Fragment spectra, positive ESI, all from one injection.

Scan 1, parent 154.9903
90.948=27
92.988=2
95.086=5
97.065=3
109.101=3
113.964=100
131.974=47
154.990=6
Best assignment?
Reads as iron adduct ion (FeC4H7N2O+). Estimated probability 0.92. RT = 320 s

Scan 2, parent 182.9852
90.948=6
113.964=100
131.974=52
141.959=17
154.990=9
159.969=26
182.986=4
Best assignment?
Reads as inorganic or metal-containing ion. Estimated probability 0.80. RT = 321 s

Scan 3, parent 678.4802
85.102=20 [C6H13+]
87.044=21 [C4H7O2+]
89.060=100 [C4H9O2+]
121.065=14 [C8H9O+]
131.070=9 [C6H11O3+]
133.086=78 [C6H13O3+]
147.080=8 [C10H11O+]
165.091=11 [C10H13O2+]
175.097=7 [C8H15O4+]
177.112=15 [C8H17O4+]
197.818=5
246.788=5
247.206=30 [C17H27O+]
291.232=34 [C19H31O2+]
303.236=5
316.994=5
376.852=5
661.453=13 [C35H65O11+]
678.476=8 [C35H68NO11+ precursor]
What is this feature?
[M+NH4]+ of C35H64O11; a weak lead is CCCCCCCCCc1ccc(OCCOCCOCCOCCOCCOCCOCCOCCOCCOCCO)cc1 or something close to it. Estimated probability 0.52. RT = 323 s.
Possible structures for C35H64O11 [M+NH4]+ (probability): CCCCCCCCCc1ccc(OCCOCCOCCOCCOCCOCCOCCOCCOCCOCCO)cc1 (0.17) | CCCCCCC(C)(C)c1ccc(OCCOCCOCCOCCOCCOCCOCCOCCOCCOCCO)cc1 (0.14) | CC(C)CC(C)CC(C)c1ccc(OCCOCCOCCOCCOCCOCCOCCOCCOCCOCCO)cc1 (0.06) | other (0.63)

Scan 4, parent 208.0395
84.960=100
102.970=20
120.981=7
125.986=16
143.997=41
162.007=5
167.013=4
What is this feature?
Reads as calcium adduct ion (CaC7H10N3O2+). Estimated probability 0.80. RT = 323 s

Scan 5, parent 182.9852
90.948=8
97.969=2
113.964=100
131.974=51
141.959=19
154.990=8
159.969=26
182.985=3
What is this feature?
Reads as inorganic or metal-containing ion. Estimated probability 0.80. RT = 328 s

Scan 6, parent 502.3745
75.102=4
85.101=16 [C6H13+]
87.044=8 [C4H7O2+]
89.060=100
93.070=8 [C7H9+]
121.065=59 [C8H9O+]
133.086=76
135.116=6 [C10H15+]
137.837=5
147.080=17 [C10H11O+]
165.091=46 [C10H13O2+]
177.113=17
209.117=14 [C12H17O3+]
247.205=35 [C17H27O+]
291.232=41
359.207=58 [C18H31O7+]
451.839=6
475.563=6
485.348=35 [C27H49O7+]
Which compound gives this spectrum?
[M+NH4]+ of C27H48O7; a weak lead is CCCCCCCCCc1ccc(OCCOCCOCCOCCOCCOCCO)cc1 or something close to it. Estimated probability 0.51. RT = 329 s.
Possible structures for C27H48O7 [M+NH4]+ (probability): CCCCCCC(C)(C)c1ccc(OCCOCCOCCOCCOCCOCCO)cc1 (0.21) | CCCCCCCCCc1ccc(OCCOCCOCCOCCOCCOCCO)cc1 (0.14) | other (0.65)

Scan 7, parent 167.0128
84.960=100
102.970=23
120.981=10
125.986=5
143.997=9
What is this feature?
Reads as inorganic or metal-containing ion. Estimated probability 0.80. RT = 330 s

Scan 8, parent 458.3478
85.101=32 [C6H13+]
87.044=5 [C4H7O2+]
89.060=83
93.070=5 [C7H9+]
107.070=3
119.086=4 [C9H11+]
121.065=72 [C8H9O+]
133.086=58
135.081=3
147.081=11 [C10H11O+]
163.112=4
165.091=47 [C10H13O2+]
177.112=9
209.117=17 [C12H17O3+]
220.237=3
227.129=6 [C12H19O4+]
247.206=20 [C17H27O+]
271.153=4
291.232=19
315.181=100 [C16H27O6+]
335.258=3
441.323=27 [C25H45O6+]
Annotation?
[M+NH4]+ of C25H44O6; a weak lead is CCCCCCCCCc1ccc(OCCOCCOCCOCCOCCO)cc1 or something close to it. Likely class: Benzene and substituted derivatives. Estimated probability 0.51. RT = 331 s.
Possible structures for C25H44O6 [M+NH4]+ (probability): CCCCCCC(C)(C)c1ccc(OCCOCCOCCOCCOCCO)cc1 (0.28) | CCCCCCCCCc1ccc(OCCOCCOCCOCCOCCO)cc1 (0.14) | other (0.58)

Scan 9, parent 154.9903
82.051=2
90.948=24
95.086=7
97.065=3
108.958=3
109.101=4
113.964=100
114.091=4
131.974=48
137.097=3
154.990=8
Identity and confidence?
Reads as iron adduct ion (FeC4H7N2O+). Estimated probability 0.92. RT = 332 s

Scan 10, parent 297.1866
81.070=21 [C6H9+]
84.960=20
91.054=14 [C7H7+]
93.070=24 [C7H9+]
95.049=13 [C6H7O+]
95.086=30 [C7H11+]
105.070=20 [C8H9+]
107.086=26 [C8H11+]
109.101=14 [C8H13+]
119.086=25 [C9H11+]
121.101=21 [C9H13+]
131.086=19 [C10H11+]
133.101=13 [C10H13+]
135.080=16 [C9H11O+]
139.112=18 [C9H15O+]
143.086=34 [C11H11+]
145.101=34 [C11H13+]
176.939=16
204.934=23
232.928=100
250.939=75
279.232=27
Identity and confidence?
Best ion formula, uncertain: C20H25O2+. A better scan would help confirm this. Estimated probability 0.84. RT = 332 s.
Possible structures for C20H24O2 [M+H]+ (probability): crocetin dialdehyde, CC(C=O)=CC=CC(C)=CC=CC=C(C)C=CC=C(C)C=O (0.18) | CC1=CC(c2occc2C)CC(C)(C=Cc2occc2C)C1 (0.05) | other (0.77)

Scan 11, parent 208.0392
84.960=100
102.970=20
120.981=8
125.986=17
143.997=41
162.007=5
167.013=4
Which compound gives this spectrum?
Reads as calcium adduct ion (CaC7H10N3O2+). Estimated probability 0.80. RT = 334 s

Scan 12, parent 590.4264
83.898=7
85.101=14 [C6H13+]
87.044=11 [C4H7O2+]
89.060=100
121.065=32 [C8H9O+]
133.086=71
135.081=8 [C9H11O+]
147.080=11 [C10H11O+]
149.097=9 [C10H13O+]
165.091=14 [C10H13O2+]
177.112=28
209.118=9 [C12H17O3+]
247.206=21 [C17H27O+]
291.232=35 [C19H31O2+]
390.925=7
410.138=6
447.261=14
573.399=21 [C31H57O9+]
Identity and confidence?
[M+NH4]+ of C31H56O9; a weak lead is CCCCCCCCCc1ccc(OCCOCCOCCOCCOCCOCCOCCOCCO)cc1 or something close to it. Estimated probability 0.52. RT = 336 s.
Possible structures for C31H56O9 [M+NH4]+ (probability): CCCCCCCCCc1ccc(OCCOCCOCCOCCOCCOCCOCCOCCO)cc1 (0.30) | CCCCCCC(C)(C)c1ccc(OCCOCCOCCOCCOCCOCCOCCOCCO)cc1 (0.20) | other (0.50)

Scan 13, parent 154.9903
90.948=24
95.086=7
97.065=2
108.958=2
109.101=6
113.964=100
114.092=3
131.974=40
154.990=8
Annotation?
Reads as iron adduct ion (FeC4H7N2O+). Estimated probability 0.92. RT = 337 s

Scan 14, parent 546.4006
81.065=4
85.101=23 [C6H13+]
87.044=8 [C4H7O2+]
89.060=100
93.070=8 [C7H9+]
121.065=41 [C8H9O+]
133.086=70
135.081=6 [C9H11O+]
147.080=12 [C10H11O+]
149.096=13 [C10H13O+]
163.113=5
165.091=28 [C10H13O2+]
177.112=24
200.824=6
209.118=14 [C12H17O3+]
247.206=35 [C17H27O+]
270.180=5
291.231=35 [C19H31O2+]
335.258=8
403.234=31 [C20H35O8+]
529.375=23 [C29H53O8+]
532.668=7
Which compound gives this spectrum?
[M+NH4]+ of C29H52O8; a weak lead is CCCCCCCCCc1ccc(OCCOCCOCCOCCOCCOCCOCCO)cc1 or something close to it. Estimated probability 0.52. RT = 337 s.
Possible structures for C29H52O8 [M+NH4]+ (probability): CCCCCCCCCc1ccc(OCCOCCOCCOCCOCCOCCOCCO)cc1 (0.22) | CCCCCCC(C)(C)c1ccc(OCCOCCOCCOCCOCCOCCOCCO)cc1 (0.18) | other (0.60)

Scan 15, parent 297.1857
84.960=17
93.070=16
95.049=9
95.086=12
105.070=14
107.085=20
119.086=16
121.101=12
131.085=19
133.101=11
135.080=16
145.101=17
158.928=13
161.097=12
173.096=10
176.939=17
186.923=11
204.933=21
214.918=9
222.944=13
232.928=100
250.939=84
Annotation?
Best ion formula, uncertain: C20H25O2+. Some main peaks are unassigned, so the spectrum may be mixed. RT = 338 s

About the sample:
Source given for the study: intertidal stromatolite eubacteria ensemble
Acquired on: Q Exactive
Preparation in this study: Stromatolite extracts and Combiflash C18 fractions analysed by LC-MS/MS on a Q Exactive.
Setting: intertidal pool
Data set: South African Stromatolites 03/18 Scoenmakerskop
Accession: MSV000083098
